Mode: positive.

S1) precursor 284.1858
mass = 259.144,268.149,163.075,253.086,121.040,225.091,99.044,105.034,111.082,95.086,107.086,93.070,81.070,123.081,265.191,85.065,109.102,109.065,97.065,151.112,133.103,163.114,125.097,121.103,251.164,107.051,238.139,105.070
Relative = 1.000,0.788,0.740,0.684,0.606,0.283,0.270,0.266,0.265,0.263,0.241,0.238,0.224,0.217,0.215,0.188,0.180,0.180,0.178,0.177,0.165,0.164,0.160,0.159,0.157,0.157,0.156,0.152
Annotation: Composition C15H26NO4+; not identified further. This scan alone may not settle the call. Much of the strong signal is not assigned to this ion. Eluted at 3.7 min.

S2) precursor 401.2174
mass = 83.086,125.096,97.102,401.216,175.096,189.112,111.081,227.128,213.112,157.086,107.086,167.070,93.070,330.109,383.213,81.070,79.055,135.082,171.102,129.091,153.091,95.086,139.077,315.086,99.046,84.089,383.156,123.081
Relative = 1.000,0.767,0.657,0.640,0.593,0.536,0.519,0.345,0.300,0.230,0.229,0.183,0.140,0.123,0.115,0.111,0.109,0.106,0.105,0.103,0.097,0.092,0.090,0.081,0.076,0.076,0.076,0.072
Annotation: Best ion formula, uncertain: C20H33O8+. (p = 0.70). Eluted at 3.7 min.
Peak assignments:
  79.055: C6H7+
  81.070: C6H9+
  83.086: C6H11+
  93.070: C7H9+
  95.086: C7H11+
  97.102: C7H13+
  107.086: C8H11+
  111.081: C7H11O+
  123.081: C8H11O+
  129.091: C7H13O2+
  153.091: C9H13O2+
  157.086: C8H13O3+
  167.070: C9H11O3+
  171.102: C9H15O3+
  175.096: C8H15O4+
  189.112: C9H17O4+
  213.112: C11H17O4+
  227.128: C12H19O4+
  401.216: precursor

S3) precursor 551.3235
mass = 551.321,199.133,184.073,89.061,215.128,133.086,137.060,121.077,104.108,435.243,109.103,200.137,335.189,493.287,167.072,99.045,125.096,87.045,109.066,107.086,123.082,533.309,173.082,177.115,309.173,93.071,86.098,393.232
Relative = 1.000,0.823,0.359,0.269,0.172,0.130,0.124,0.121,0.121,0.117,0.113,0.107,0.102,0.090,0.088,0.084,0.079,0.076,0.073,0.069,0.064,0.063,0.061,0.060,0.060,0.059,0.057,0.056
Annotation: Small ions: 133.086 C6H13O3+, 107.086 C8H11+, 104.108 C5H14NO+, 99.045 C5H7O2+, 87.045 C4H7O2+. Often a marker: 133.086 (polyethylene glycol unit); isomers are possible. Formula: undetermined. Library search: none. Eluted at 3.8 min.

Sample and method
Listed for the study as a whole: Homo sapiens, environmental samples
Instrument: Orbitrap (Q-Exactive)
Study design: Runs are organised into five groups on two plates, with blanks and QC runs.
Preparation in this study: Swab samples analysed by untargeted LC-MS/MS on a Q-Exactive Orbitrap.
Material: swab
MassIVE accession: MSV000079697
